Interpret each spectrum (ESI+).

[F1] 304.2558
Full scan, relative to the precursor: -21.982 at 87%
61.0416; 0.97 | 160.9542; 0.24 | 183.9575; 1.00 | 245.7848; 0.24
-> Tentative composition C18H35NNaO+. This ion alone may not settle the call. Some main peaks are unassigned, so the spectrum may be mixed. RT = 27.2 min CE 20.

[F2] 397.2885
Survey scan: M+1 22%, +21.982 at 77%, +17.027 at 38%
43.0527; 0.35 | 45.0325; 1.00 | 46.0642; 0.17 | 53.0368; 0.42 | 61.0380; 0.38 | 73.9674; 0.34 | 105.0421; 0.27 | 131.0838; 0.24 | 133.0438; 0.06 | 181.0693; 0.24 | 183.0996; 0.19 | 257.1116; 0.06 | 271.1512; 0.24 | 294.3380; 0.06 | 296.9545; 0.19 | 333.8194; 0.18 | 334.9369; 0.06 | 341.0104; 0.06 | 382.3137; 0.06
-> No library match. Tentative formulas, best first: C18H41N2O7+ 0.09. Low-mass fragments fit 46.0642 C2H8N+, 45.0325 C2H5O+, 43.0527 C3H7+. RT = 27.2 min CE 20.

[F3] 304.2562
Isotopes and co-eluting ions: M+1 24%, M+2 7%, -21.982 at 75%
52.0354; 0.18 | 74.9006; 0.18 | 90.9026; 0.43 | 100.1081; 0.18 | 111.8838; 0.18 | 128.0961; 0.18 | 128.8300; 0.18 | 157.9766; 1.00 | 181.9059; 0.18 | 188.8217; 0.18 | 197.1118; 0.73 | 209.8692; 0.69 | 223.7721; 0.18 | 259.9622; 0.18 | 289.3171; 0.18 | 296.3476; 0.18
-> Tentative composition C18H35NNaO+. This ion alone may not settle the call. Some main peaks are unassigned, so the spectrum may be mixed. RT = 27.2 min CE 20.

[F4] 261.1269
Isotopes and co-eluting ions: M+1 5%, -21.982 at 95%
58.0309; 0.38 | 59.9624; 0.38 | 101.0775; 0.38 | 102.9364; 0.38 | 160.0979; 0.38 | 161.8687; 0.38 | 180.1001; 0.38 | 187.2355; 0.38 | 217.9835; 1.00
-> Tentative composition C10H22NaO6+. This ion alone may not settle the call. Some main peaks are unassigned, so the spectrum may be mixed. RT = 27.2 min CE 20.

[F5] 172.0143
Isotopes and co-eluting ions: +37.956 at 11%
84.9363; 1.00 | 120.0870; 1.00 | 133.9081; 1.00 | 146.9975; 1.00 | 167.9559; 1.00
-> Likely inorganic or metal-containing ion. RT = 27.2 min CE 20.

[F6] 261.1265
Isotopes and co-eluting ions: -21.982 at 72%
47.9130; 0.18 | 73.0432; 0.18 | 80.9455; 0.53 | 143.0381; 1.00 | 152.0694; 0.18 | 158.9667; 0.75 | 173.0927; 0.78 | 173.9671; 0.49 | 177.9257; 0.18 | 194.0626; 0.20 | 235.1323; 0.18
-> Tentative composition C10H22NaO6+. This ion alone may not settle the call. Some main peaks are unassigned, so the spectrum may be mixed. RT = 27.2 min CE 20.

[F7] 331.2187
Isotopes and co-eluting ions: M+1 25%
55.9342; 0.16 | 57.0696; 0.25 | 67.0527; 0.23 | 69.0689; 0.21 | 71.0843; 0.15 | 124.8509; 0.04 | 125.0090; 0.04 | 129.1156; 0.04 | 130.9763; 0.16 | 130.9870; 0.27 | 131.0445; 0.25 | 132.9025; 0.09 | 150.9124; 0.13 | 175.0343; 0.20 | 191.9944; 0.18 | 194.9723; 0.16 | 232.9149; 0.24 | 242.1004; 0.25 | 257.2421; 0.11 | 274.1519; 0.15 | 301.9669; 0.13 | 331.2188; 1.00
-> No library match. Formula: undetermined. Low-mass fragments fit 71.0843 C5H11+, 69.0689 C5H9+, 57.0696 C4H9+. RT = 27.1 min CE 20.

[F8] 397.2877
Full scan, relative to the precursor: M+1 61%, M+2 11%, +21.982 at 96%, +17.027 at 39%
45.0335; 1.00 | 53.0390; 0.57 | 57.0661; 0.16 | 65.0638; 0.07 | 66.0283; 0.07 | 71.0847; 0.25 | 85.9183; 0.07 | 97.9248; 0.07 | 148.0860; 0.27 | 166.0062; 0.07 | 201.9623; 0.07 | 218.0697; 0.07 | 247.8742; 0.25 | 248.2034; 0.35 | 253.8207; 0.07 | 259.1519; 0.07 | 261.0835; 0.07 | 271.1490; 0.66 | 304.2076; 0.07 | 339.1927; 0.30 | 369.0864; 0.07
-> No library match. Formula: undetermined. Low-mass fragments fit 71.0847 C5H11+, 53.0390 C4H5+, 45.0335 C2H5O+. RT = 27.2 min CE 20.

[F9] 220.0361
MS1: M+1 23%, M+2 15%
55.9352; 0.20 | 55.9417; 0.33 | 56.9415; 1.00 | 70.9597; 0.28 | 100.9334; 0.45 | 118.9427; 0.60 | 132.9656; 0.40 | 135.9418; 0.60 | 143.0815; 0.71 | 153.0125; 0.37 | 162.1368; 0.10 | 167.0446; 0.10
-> Likely inorganic or metal-containing ion. RT = 27.1 min CE 20.

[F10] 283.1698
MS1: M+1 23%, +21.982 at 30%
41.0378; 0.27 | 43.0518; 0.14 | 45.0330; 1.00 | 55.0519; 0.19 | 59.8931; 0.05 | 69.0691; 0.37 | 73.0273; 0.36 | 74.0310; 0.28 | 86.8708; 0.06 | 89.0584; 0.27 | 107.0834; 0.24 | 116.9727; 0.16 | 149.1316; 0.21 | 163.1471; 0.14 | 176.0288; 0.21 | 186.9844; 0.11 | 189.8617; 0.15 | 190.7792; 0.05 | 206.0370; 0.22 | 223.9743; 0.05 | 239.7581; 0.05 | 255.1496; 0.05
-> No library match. Tentative formulas, best first: C19H23O2+ 0.34; C16H27O2S+ 0.12. Low-mass fragments fit 89.0584 C4H9O2+, 73.0273 C3H5O2+, 69.0691 C5H9+, 45.0330 C2H5O+, 41.0378 C3H5+. RT = 27.1 min CE 20.

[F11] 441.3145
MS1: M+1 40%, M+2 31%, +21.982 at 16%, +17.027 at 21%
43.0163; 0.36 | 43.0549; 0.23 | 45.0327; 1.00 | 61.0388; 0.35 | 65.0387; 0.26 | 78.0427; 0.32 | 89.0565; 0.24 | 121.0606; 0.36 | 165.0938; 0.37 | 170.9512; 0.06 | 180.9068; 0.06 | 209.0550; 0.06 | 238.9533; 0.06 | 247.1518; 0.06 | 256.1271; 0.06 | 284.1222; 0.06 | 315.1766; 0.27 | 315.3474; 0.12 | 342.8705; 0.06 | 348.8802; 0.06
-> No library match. Formula: undetermined. Low-mass fragments fit 45.0327 C2H5O+, 43.0549 C3H7+, 43.0163 C2H3O+. RT = 27.2 min CE 20.

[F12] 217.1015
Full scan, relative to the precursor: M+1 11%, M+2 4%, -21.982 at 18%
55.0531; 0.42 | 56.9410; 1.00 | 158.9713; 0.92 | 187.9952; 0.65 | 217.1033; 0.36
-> Likely inorganic or metal-containing ion. A better scan would help confirm this. RT = 27.1 min CE 20.

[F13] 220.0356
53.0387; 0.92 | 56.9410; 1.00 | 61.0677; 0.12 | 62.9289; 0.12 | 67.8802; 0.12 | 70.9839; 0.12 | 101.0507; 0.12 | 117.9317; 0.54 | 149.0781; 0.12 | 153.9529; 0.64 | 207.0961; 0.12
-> Likely inorganic or metal-containing ion. RT = 27.2 min CE 20.

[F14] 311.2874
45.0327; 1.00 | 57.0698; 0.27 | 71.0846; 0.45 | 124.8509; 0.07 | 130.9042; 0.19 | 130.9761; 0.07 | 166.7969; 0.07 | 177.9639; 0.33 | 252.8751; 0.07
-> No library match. Formula: undetermined. Low-mass fragments fit 71.0846 C5H11+, 57.0698 C4H9+, 45.0327 C2H5O+. The spectrum may be mixed. RT = 27.1 min CE 20.

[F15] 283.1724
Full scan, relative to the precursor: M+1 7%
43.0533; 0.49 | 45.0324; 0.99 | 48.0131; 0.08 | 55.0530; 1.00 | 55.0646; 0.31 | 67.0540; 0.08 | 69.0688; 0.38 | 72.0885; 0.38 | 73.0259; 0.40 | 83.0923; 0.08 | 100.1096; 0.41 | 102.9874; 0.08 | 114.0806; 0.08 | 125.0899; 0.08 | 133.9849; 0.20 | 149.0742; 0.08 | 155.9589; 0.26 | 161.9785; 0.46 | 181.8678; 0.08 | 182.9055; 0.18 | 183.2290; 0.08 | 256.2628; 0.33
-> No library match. Formula: undetermined. Low-mass fragments fit 69.0688 C5H9+, 55.0530 C4H7+, 45.0324 C2H5O+, 43.0533 C3H7+. RT = 27.2 min CE 20.

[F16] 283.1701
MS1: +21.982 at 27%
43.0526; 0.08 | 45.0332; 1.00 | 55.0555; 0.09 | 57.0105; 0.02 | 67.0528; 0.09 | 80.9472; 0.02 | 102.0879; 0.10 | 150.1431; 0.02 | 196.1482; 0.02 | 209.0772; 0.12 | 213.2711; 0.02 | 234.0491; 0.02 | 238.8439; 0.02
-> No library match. Formula: undetermined. Low-mass fragments fit 55.0555 C4H7+, 45.0332 C2H5O+, 43.0526 C3H7+. RT = 27.2 min CE 20.

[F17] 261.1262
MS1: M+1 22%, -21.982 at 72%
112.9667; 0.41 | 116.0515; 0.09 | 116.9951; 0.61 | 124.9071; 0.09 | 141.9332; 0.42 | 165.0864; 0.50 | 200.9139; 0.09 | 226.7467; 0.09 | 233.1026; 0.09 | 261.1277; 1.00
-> Tentative composition C10H22NaO6+. This ion alone may not settle the call. RT = 27.2 min CE 20.

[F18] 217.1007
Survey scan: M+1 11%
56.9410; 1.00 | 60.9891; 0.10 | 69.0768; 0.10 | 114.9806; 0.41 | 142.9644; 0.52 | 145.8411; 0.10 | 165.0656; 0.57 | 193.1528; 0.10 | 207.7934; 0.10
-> Likely inorganic or metal-containing ion. A better scan would help confirm this. RT = 27.2 min CE 20.

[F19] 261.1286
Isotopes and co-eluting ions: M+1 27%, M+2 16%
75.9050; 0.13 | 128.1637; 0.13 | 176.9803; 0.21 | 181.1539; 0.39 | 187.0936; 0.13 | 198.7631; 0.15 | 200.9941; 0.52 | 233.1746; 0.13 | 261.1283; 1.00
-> Ion formula C10H22NaO6+; adduct and structure open. This ion alone may not settle the call. Some main peaks are unassigned, so the spectrum may be mixed. RT = 27.2 min CE 20.

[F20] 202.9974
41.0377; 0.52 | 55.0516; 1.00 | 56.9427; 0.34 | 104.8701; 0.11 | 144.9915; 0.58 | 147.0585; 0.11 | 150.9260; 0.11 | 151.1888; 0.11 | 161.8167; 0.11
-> Likely inorganic or metal-containing ion. A better scan would help confirm this. RT = 27.2 min CE 20.

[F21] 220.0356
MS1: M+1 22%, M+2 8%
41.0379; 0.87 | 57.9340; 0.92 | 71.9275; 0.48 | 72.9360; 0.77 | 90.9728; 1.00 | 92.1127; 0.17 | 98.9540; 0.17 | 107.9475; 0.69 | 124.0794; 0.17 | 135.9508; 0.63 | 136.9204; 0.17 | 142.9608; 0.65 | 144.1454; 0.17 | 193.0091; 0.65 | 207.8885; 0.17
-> Likely inorganic or metal-containing ion. RT = 27.2 min CE 20.

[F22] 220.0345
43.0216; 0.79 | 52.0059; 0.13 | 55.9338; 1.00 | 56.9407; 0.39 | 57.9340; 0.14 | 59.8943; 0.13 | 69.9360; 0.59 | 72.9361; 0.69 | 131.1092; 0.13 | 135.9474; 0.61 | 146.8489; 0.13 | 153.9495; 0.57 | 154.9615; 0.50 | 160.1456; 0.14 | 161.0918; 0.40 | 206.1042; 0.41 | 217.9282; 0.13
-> Likely inorganic or metal-containing ion. RT = 27.2 min CE 20.

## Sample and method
Species: Homo sapiens
Mass spectrometer: Bruker TIMS tof MS
Study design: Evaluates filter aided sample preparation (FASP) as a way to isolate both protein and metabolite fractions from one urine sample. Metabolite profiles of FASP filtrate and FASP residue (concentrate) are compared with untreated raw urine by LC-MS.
Material: urine
Extract: untreated raw urine
This injection: factor: Metabolite peak Area; chromatography: Reversed phase; Bruker Intensity Solo 1.8 C18-2 (2.1 × 100 mm 1.8 μm 90 Å)
Dataset: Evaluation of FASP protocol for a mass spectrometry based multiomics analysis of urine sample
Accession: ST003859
